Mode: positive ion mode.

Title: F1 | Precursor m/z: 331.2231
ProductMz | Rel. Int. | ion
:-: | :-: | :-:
133.0601 | 100 | C4H9N2O3+ (loss of C12H22O2)
152.0560 | 47 | C4H10NO5+ (loss of C12H21N)
97.0997 | 30 | C7H13+
116.0330 | 27 | C4H6NO3+
107.0844 | 25 | C8H11+
163.1479 | 22 | C12H19+ (loss of C4H12N2O5)
95.0842 | 20 | C7H11+
123.1159 | 17 | C9H15+
97.0640 | 16 | C6H9O+
181.1591 | 12 | C12H21O+ (loss of C4H10N2O4)
121.1003 | 12 | C9H13+
109.0998 | 10 | C8H13+
299.0545 | 9 | 
111.0798 | 8 | C7H11O+
98.0213 | 8 | C4H4NO2+
114.0536 | 7 | C5H8NO2+
329.1015 | 7 | 
153.0591 | 7 | 
198.1835 | 6 | C12H24NO+ (loss of C4H7NO4)
105.0693 | 6 | C8H9+
111.1153 | 6 | C8H15+
135.0279 | 5 | C4H7O5+ (loss of C12H24N2)
254.1754 | 5 | C14H24NO3+ (loss of C2H7NO2)
164.1505 | 5 | 
134.9563 | 5 | 
238.1113 | 5 | 
110.0354 | 4 | 
133.0311 | 4 | 
END
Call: Tentative composition C16H31N2O5+. Retention time: 7.8 min.

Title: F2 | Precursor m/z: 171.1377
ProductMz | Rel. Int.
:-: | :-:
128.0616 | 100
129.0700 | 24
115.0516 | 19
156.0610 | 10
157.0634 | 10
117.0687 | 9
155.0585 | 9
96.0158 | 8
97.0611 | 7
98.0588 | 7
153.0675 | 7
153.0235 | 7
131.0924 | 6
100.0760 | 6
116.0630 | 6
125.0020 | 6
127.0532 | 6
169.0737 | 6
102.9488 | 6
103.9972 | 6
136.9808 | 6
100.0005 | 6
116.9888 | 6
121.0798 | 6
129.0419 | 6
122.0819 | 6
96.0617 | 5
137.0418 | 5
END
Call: Tentative composition C10H19O2+. This scan alone may not settle the call. Some main peaks are unassigned, so the spectrum may be mixed. Retention time: 7.8 min.

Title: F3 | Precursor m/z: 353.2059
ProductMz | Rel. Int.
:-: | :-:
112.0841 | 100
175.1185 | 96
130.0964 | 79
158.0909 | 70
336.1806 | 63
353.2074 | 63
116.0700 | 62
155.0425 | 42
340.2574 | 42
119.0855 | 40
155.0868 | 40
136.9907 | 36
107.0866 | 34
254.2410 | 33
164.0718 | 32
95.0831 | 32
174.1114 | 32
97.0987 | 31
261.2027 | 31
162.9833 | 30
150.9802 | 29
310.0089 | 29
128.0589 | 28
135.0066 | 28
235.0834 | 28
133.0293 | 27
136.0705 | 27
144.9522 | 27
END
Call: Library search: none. Formula: undetermined. Precursor loses NH3 to 336.1806. Fragments with one fitting formula: 116.0700 C5H10NO2+, 107.0866 C8H11+, 97.0987 C7H13+. Retention time: 7.9 min.

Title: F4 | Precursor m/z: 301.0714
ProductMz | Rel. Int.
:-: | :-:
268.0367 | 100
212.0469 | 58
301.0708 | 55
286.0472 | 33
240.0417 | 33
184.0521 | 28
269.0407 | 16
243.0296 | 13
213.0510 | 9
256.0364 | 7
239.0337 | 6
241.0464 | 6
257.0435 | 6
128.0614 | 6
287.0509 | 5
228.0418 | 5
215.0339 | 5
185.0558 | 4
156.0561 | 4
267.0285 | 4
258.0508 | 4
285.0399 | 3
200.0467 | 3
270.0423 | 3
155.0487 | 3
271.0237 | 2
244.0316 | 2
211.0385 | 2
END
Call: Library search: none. Tentative formulas, best first: C16H13O6+ (97% of fragment height). Retention time: 7.9 min.

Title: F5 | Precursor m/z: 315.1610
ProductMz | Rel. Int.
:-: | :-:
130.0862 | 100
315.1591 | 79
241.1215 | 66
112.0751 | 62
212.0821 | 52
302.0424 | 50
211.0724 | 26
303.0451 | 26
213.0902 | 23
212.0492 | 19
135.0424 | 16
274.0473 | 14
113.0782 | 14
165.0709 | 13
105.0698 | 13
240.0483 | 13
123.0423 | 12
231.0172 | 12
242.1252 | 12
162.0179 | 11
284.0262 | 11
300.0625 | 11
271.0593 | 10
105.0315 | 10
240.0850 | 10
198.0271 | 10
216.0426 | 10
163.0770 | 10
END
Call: Tentative composition C19H23O4+. This scan alone may not settle the call. Some main peaks are unassigned, so the spectrum may be mixed. Retention time: 8.2 min.

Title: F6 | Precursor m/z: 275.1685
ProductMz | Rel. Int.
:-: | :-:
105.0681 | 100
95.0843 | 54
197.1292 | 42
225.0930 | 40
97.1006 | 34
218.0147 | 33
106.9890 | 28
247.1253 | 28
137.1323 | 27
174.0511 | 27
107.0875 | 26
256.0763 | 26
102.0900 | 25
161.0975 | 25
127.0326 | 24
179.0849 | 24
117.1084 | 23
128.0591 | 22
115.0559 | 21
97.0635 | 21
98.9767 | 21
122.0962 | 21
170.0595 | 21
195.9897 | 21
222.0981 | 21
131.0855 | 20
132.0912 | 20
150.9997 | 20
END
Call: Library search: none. Formula: undetermined. Fragments with one fitting formula: 137.1323 C10H17+, 97.1006 C7H13+. Retention time: 8.2 min.

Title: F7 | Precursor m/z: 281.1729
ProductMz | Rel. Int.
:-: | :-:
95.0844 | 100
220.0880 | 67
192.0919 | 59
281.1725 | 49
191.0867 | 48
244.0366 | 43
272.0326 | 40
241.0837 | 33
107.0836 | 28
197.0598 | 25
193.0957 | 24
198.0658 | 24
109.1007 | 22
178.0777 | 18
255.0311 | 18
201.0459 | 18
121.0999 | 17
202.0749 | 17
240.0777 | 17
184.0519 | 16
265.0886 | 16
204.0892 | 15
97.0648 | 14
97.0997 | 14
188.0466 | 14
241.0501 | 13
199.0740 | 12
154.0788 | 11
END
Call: Tentative composition C16H25O4+. Some main peaks are unassigned, so the spectrum may be mixed. Retention time: 8.3 min.

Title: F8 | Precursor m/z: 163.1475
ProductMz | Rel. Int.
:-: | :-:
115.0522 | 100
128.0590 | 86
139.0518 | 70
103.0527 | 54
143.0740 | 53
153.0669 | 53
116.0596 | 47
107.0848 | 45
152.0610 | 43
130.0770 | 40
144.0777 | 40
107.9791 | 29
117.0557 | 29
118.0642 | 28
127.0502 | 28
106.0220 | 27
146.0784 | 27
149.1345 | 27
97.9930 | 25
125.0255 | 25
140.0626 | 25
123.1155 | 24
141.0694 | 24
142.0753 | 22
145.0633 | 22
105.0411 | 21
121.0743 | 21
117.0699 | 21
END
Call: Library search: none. Formula: undetermined. Precursor loses C4H8 to 107.0848. Retention time: 8.3 min.

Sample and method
Source: Photorhabdus or Xenorhabdus
MS platform: impact
Preparation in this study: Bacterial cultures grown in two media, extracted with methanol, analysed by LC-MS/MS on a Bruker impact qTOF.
Material: bacterial culture extract
Extract: methanol
Method: Bruker impact qTOF LC-MS/MS
Dataset: PhotoXeno Thai screen
